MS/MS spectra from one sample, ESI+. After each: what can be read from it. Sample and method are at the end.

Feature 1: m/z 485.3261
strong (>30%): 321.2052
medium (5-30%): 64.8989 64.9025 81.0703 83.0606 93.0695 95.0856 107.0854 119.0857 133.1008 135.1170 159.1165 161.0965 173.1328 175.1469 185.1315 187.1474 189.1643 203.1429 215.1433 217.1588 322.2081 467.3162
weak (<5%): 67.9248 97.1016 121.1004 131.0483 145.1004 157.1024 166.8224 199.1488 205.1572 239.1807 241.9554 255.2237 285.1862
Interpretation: Low-mass fragments fit 173.1328 C13H17+, 159.1165 C12H15+, 135.1170 C10H15+, 133.1008 C10H13+, 119.0857 C9H11+, 107.0854 C8H11+, 95.0856 C7H11+, 93.0695 C7H9+, 83.0606 C4H7N2+, 81.0703 C6H9+. Formula: undetermined. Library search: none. Retention 227 s.

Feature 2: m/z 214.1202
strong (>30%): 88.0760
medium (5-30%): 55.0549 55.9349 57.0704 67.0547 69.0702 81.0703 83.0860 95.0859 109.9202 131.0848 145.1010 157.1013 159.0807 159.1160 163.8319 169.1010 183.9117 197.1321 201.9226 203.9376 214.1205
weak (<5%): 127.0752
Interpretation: Low-mass fragments fit 145.1010 C11H13+, 95.0859 C7H11+, 88.0760 C4H10NO+, 83.0860 C6H11+, 81.0703 C6H9+, 69.0702 C5H9+, 67.0547 C5H7+, 57.0704 C4H9+. Formula: undetermined. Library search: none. Retention 224 s.

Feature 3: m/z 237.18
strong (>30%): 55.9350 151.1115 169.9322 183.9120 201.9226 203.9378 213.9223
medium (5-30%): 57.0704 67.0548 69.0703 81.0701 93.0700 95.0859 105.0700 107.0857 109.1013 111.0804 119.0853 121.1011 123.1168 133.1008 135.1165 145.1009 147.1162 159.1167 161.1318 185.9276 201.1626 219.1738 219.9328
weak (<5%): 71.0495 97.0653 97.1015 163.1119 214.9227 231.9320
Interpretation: Low-mass fragments fit 57.0704 C4H9+. Formula: undetermined. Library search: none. Retention 227 s.

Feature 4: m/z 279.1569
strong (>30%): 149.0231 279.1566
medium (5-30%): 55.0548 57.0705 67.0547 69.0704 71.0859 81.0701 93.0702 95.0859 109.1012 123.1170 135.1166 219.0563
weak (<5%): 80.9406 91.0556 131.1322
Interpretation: Low-mass fragments fit 135.1166 C10H15+, 123.1170 C9H15+, 109.1012 C8H13+, 95.0859 C7H11+, 93.0702 C7H9+, 81.0701 C6H9+, 71.0859 C5H11+, 69.0704 C5H9+, 67.0547 C5H7+, 57.0705 C4H9+, 55.0548 C4H7+. Formula: undetermined. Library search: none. Retention 224 s.

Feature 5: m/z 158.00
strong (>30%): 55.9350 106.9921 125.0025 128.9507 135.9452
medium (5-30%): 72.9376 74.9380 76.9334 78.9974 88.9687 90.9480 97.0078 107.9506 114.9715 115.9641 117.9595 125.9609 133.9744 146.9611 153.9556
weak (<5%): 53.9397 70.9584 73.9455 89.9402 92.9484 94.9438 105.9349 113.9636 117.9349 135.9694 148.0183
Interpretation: Likely inorganic or metal-containing ion. (p = 0.80). Retention 225 s.

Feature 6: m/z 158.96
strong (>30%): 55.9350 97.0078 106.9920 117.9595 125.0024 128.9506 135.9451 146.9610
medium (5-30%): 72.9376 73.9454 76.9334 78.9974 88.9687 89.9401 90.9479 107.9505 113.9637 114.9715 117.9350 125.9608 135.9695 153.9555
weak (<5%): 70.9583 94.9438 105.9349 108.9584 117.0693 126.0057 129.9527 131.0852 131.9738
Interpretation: Likely inorganic or metal-containing ion. (p = 0.80). Retention 228 s.

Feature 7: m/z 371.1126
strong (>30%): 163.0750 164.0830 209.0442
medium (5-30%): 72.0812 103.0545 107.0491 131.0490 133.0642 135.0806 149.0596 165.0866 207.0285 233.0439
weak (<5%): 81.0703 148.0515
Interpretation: Low-mass fragments fit 135.0806 C9H11O+, 107.0491 C7H7O+, 103.0545 C8H7+, 72.0812 C4H10N+. Formula: undetermined. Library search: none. Retention 225 s.

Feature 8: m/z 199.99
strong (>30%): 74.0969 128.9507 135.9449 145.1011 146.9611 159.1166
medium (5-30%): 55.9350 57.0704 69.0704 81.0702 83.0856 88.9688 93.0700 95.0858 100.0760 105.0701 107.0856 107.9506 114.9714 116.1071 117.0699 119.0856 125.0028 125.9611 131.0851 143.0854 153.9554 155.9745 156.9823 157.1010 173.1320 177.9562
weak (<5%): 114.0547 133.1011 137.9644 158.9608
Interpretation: Likely iron adduct ion: FeC4H13O3Cl+. This scan alone may not settle the call. (p = 0.92). Retention 225 s.

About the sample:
Source: Euphorbiaceae
MS platform: Q-Exactive Plus
Preparation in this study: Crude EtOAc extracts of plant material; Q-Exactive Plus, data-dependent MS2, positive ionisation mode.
Method: Q-Exactive Plus, ddMS2, positive mode
Extract: ethyl acetate
Material: plant crude extract
Setting: New Caledonia
Dataset: New Caledonian Euphorbiaceae part1
Accession: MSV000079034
